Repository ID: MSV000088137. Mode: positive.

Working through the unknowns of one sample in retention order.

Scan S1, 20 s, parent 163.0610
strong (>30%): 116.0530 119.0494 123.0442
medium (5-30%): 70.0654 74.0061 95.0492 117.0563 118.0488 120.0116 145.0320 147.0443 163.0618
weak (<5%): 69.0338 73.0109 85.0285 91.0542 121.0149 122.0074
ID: Low-mass fragments fit 123.0442 C7H7O2+, 95.0492 C6H7O+, 70.0654 C4H8N+.

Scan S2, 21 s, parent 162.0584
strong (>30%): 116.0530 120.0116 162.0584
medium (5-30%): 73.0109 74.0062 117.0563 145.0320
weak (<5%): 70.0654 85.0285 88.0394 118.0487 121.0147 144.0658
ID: [M+H]+ of C6H11NO2S; best candidate, uncertain: S-allyl-L-cysteine, C=CCSCC(N)C(=O)O. Likely class: Carboxylic acids and derivatives. (p = 0.58).
Ranked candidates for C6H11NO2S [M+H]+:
- S-allyl-L-cysteine, C=CCSCC(N)C(=O)O 0.58
- 6-methylthiomorpholine-3-carboxylic acid, CC1CNC(C(=O)O)CS1 0.05
- 5-methylthiomorpholine-3-carboxylic acid, CC1CSCC(C(=O)O)N1 0.03
- none of these 0.34
Assigned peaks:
- 73.0109: C3H5S+ (loss of C3H7NO2)
- 74.0062: C2H4NS+ (loss of C4H8O2)
- 116.0530: C5H10NS+ (loss of CH2O2)
- 120.0116: C3H6NO2S+ (loss of C3H6)
- 145.0320: C6H9O2S+ (loss of NH3)
- 162.0584: C6H12NO2S+ precursor

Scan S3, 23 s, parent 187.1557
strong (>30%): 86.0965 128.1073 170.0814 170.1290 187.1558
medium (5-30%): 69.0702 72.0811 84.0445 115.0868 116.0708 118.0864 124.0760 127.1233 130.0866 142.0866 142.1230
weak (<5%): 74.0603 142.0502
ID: [M+H]+ of C8H18N4O; a weak lead is C3:0 Agmatine, CCC(=O)NCCCCNC(=N)N or something close to it. (p = 0.59).
Ranked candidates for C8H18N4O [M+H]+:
- C3:0 Agmatine, CCC(=O)NCCCCNC(=N)N 0.34
- none of these 0.66
Assigned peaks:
- 69.0702: C5H9+
- 72.0811: C4H10N+
- 74.0603: C3H8NO+
- 84.0445: C4H6NO+
- 86.0965: C5H12N+
- 115.0868: C5H11N2O+ (loss of C3H8N2)
- 127.1233: C7H15N2+ (loss of CH4N2O)
- 128.1073: C7H14NO+ (loss of CH5N3)
- 170.1290: C8H16N3O+ (loss of NH3)
- 187.1558: C8H19N4O+ precursor

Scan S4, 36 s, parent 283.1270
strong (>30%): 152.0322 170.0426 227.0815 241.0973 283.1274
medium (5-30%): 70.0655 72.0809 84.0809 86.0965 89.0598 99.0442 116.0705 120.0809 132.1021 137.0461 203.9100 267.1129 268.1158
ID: Best ion formula, uncertain: C11H20N2NaO5+. This ion alone may not settle the call. (p = 0.65).
Assigned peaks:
- 70.0655: C4H8N+
- 72.0809: C4H10N+
- 84.0809: C5H10N+
- 86.0965: C5H12N+
- 89.0598: C4H9O2+
- 99.0442: C5H7O2+
- 116.0705: C5H10NO2+
- 120.0809: C8H10N+
- 132.1021: C6H14NO2+
- 152.0322: C5H7NNaO3+
- 170.0426: C5H9NNaO4+
- 283.1274: C11H20N2NaO5+ precursor

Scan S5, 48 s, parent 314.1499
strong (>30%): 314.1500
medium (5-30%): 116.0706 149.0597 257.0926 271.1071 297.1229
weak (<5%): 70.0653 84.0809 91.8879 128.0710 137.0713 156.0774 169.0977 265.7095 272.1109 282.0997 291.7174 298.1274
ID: Best ion formula, uncertain: C17H20N3O3+. (p = 0.70).
Assigned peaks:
- 70.0653: C4H8N+
- 84.0809: C5H10N+
- 116.0706: C5H10NO2+
- 128.0710: C6H10NO2+
- 137.0713: C7H9N2O+
- 149.0597: C9H9O2+
- 156.0774: C6H10N3O2+
- 169.0977: C8H13N2O2+
- 257.0926: C14H13N2O3+ (loss of C3H7N)
- 282.0997: C16H14N2O3+•
- 297.1229: C17H17N2O3+ (loss of NH3)
- 314.1500: C17H20N3O3+ precursor

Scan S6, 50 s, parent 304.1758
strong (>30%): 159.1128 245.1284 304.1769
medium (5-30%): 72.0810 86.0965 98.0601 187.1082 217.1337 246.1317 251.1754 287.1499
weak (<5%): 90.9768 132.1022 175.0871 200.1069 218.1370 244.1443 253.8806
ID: Likely N=C(N)NCCCC1NC(=O)C(Cc2ccccc2)NC1=O or a close isomer (C15H21N5O2, [M+H]+). Likely class: Carboxylic acids and derivatives. (p = 0.73).
Ranked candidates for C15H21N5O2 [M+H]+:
- N=C(N)NCCCC1NC(=O)C(Cc2ccccc2)NC1=O 0.73
- none of these 0.27
Assigned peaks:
- 72.0810: C4H10N+
- 86.0965: C5H12N+
- 98.0601: C5H8NO+
- 132.1022: C6H14NO2+
- 159.1128: C7H15N2O2+
- 175.0871: C10H11N2O+
- 200.1069: C13H14NO+
- 217.1337: C13H17N2O+ (loss of C2H5N3O)
- 244.1443: C14H18N3O+ (loss of CH4N2O)
- 245.1284: C14H17N2O2+ (loss of CH5N3)
- 287.1499: C15H19N4O2+ (loss of NH3)
- 304.1769: C15H22N5O2+ precursor

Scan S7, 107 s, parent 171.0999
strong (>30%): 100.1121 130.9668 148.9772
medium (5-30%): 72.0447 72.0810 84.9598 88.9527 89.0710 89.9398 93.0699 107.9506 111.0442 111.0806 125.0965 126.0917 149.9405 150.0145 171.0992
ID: Low-mass fragments fit 126.0917 C7H12NO+, 111.0806 C7H11O+, 111.0442 C6H7O2+, 93.0699 C7H9+.

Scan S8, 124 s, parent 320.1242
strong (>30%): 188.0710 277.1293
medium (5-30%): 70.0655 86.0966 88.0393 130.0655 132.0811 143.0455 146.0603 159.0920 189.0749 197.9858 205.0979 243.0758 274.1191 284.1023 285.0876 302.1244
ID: [M+H]+ of C15H17N3O5; a weak lead is aspartyltryptophan, NC(CC(=O)O)C(=O)NC(Cc1c[nH]c2ccccc12)C(=O)O or something close to it. Likely class: Carboxylic acids and derivatives. (p = 0.67).
Ranked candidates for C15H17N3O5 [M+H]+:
- aspartyltryptophan, NC(CC(=O)O)C(=O)NC(Cc1c[nH]c2ccccc12)C(=O)O 0.67
- NC(CC(=O)NC(Cc1c[nH]c2ccccc12)C(=O)O)C(=O)O 0.03
- none of these 0.30
Assigned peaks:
- 70.0655: C4H8N+
- 86.0966: C5H12N+
- 88.0393: C3H6NO2+
- 130.0655: C9H8N+
- 132.0811: C9H10N+
- 143.0455: C5H7N2O3+
- 146.0603: C9H8NO+
- 159.0920: C10H11N2+
- 188.0710: C11H10NO2+
- 205.0979: C11H13N2O2+
- 243.0758: C13H11N2O3+ (loss of C2H7NO2)
- 274.1191: C14H16N3O3+ (loss of CH2O2)
- 285.0876: C15H13N2O4+ (loss of H2O + NH3)

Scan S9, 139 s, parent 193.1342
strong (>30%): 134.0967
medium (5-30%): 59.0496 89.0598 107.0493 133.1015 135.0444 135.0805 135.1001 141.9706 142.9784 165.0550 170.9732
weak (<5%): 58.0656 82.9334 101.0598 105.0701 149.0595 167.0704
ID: Ion C11H17N2O+, likely [M+H]+ of C11H16N2O; structure open. (p = 0.70).
Assigned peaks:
- 59.0496: C3H7O+
- 107.0493: C7H7O+ (loss of C4H10N2)
- 133.1015: C10H13+ (loss of CH4N2O)
- 134.0967: C9H12N+ (loss of C2H5NO)
- 135.0805: C9H11O+ (loss of C2H6N2)

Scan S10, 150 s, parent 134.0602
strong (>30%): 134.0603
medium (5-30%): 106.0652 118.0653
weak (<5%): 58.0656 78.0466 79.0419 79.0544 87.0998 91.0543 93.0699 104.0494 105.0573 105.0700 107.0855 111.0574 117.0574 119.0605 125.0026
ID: Ion C8H8NO+, likely [M+H]+ of C8H7NO; structure open.

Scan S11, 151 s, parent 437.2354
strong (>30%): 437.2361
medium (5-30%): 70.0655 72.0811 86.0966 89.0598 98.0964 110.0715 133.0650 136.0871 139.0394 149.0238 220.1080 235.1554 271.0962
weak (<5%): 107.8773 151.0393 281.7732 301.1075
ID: Low-mass fragments fit 139.0394 C7H7O3+, 136.0871 C7H10N3+, 110.0715 C5H8N3+, 98.0964 C6H12N+, 89.0598 C4H9O2+, 86.0966 C5H12N+, 72.0811 C4H10N+, 70.0655 C4H8N+. Possible markers: 110.0715 (histidine immonium), 89.0598 (polyethylene glycol unit), 86.0966 (leucine or isoleucine immonium). Ranked ion formulas (unconfirmed): C16H33N6O8+ 0.17.

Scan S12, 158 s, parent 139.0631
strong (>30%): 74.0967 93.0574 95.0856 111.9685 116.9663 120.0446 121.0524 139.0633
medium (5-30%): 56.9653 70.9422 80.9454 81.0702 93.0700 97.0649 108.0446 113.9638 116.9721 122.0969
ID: Mass differences fit H2O to 121.0524, CH2O2 to 93.0574. Low-mass fragments fit 108.0446 C6H6NO+, 97.0649 C6H9O+, 93.0700 C7H9+, 81.0702 C6H9+, 74.0967 C4H12N+.

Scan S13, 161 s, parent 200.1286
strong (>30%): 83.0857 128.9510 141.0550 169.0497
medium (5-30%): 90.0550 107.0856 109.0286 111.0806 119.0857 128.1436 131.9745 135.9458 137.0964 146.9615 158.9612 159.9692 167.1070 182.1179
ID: The ion is C10H18NO3+. (p = 0.93).
Assigned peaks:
- 83.0857: C6H11+
- 107.0856: C8H11+ (loss of C2H7NO3)
- 109.0286: C6H5O2+ (loss of C4H13NO)
- 111.0806: C7H11O+ (loss of C3H7NO2)
- 119.0857: C9H11+ (loss of CH7NO3)
- 137.0964: C9H13O+ (loss of CH5NO2)
- 141.0550: C7H9O3+ (loss of C3H9N)
- 182.1179: C10H16NO2+ (loss of H2O)

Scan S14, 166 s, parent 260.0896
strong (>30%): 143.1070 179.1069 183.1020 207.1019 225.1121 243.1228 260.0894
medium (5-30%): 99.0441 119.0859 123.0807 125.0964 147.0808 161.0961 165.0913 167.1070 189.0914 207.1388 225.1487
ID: Ion C12H15NNaO4+, likely [M+Na]+ of C12H15NO4; structure open. This ion alone may not settle the call. (p = 0.87).
Assigned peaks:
- 99.0441: C5H7O2+
- 119.0859: C9H11+
- 123.0807: C8H11O+
- 125.0964: C8H13O+
- 147.0808: C10H11O+
- 161.0961: C11H13O+ (loss of CH2NNaO3)
- 165.0913: C10H13O2+ (loss of C2H2NNaO2)
- 167.1070: C10H15O2+ (loss of C2NNaO2)
- 179.1069: C11H15O2+ (loss of CNNaO2)
- 183.1020: C10H15O3+ (loss of C2NNaO)
- 189.0914: C12H13O2+ (loss of H2NNaO2)
- 207.1019: C12H15O3+ (loss of NNaO)
- 260.0894: C12H15NNaO4+ precursor

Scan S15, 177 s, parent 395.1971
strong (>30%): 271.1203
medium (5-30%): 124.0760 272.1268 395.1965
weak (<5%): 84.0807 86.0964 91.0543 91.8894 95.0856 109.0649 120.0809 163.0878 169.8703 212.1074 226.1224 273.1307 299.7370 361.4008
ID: Best ion formula, uncertain: C23H27N2O4+. (p = 0.81).
Assigned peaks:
- 120.0809: C8H10N+
- 124.0760: C7H10NO+
- 226.1224: C15H16NO+
- 271.1203: C16H17NO3+•
- 395.1965: C23H27N2O4+ precursor
